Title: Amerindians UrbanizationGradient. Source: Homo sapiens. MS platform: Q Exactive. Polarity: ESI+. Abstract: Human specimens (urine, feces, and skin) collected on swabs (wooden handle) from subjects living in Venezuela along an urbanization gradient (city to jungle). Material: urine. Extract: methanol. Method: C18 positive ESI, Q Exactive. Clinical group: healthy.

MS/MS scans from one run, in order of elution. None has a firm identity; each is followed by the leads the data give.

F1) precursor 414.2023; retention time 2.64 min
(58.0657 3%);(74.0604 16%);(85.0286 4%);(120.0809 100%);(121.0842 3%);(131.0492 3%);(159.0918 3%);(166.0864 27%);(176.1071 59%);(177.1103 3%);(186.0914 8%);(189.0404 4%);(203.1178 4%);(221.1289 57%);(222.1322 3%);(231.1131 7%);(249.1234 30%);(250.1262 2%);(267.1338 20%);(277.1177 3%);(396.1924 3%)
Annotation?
Main product ions: 176.1071 C11H14NO+, 120.0809 C8H10N+. [M+H]+ of C22H27N3O5; probably Phe-Thr-Phe, CC(O)C(NC(=O)C(N)Cc1ccccc1)C(=O)NC(Cc1ccccc1)C(=O)O or a near isomer. Likely class: Polypeptides. Estimated probability 0.75.
Possible structures for C22H27N3O5 [M+H]+ (probability): 0.75 Phe-Thr-Phe, CC(O)C(NC(=O)C(N)Cc1ccccc1)C(=O)NC(Cc1ccccc1)C(=O)O; 0.25 not listed

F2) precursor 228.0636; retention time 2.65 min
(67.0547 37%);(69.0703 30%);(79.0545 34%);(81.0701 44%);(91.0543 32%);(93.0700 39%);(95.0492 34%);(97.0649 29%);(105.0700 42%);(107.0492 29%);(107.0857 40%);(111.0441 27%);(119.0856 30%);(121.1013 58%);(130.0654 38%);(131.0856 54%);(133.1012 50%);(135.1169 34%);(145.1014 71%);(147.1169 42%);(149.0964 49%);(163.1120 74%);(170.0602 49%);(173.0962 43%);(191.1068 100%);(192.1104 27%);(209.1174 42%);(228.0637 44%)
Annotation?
Tentative composition C11H11NNaO3+. Another ion of the same compound would help confirm this.

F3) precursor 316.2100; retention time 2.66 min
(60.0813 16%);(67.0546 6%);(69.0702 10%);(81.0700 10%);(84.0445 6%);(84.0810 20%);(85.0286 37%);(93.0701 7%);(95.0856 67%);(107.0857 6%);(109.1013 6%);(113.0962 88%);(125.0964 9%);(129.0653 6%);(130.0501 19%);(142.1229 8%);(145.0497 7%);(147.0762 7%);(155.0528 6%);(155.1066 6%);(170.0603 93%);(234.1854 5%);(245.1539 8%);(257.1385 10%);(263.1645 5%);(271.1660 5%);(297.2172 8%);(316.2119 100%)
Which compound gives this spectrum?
Tentative composition C16H30NO5+. A better scan would help confirm this. Estimated probability 0.73.

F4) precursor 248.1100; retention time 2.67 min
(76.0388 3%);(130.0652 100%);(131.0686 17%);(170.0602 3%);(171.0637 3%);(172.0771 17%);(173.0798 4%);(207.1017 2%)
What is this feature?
Fragments with one fitting formula: 130.0652 C9H8N+. Often a marker: 130.0652 (indole methylene); isomers are possible. Candidate ion formulas, none certain: C14H18NOS+, score 0.30.

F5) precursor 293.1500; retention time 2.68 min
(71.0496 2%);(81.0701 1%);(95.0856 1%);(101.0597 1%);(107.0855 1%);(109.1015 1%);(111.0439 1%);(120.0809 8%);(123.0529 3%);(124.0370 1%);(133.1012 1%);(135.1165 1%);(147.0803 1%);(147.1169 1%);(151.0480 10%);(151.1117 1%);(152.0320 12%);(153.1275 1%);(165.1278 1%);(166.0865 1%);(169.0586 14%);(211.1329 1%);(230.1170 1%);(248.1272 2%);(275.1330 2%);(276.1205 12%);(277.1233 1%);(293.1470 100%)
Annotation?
Fragments with one fitting formula: 133.1012 C10H13+, 120.0809 C8H10N+, 95.0856 C7H11+, 81.0701 C6H9+, 71.0496 C4H7O+. Often a marker: 120.0809 (phenylalanine immonium); isomers are possible.

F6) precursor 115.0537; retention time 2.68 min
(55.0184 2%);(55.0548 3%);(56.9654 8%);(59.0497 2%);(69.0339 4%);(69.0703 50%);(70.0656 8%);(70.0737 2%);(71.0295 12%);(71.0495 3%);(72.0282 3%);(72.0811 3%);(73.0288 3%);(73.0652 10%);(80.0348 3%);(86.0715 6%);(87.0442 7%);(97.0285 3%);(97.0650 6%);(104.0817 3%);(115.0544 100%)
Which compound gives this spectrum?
Unknown.

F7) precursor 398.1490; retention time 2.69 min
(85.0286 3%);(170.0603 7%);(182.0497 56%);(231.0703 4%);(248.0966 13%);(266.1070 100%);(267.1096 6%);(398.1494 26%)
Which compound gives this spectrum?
Precursor loses C5H8O4 to 266.1070. Main product ions: 231.0703 C11H11N4S+, 182.0497 C6H8N5S+. Tentatively 2-Methylthioribosyl-trans-zeatin, CSc1nc(NCC=C(C)CO)c2ncn(C3OC(CO)C(O)C3O)c2n1 (C16H23N5O5S, [M+H]+). Estimated probability 0.70.
Possible structures for C16H23N5O5S [M+H]+ (probability): 0.70 2-Methylthioribosyl-trans-zeatin, CSc1nc(NCC=C(C)CO)c2ncn(C3OC(CO)C(O)C3O)c2n1; 0.30 not listed

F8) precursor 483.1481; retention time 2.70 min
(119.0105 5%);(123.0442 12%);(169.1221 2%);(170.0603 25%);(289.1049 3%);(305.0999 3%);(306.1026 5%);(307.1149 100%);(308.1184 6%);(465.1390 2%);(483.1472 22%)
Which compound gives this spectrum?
Precursor loses C6H8O6 to 307.1149. Tentative composition C20H28NaO12+. A better scan would help confirm this. Estimated probability 0.74.
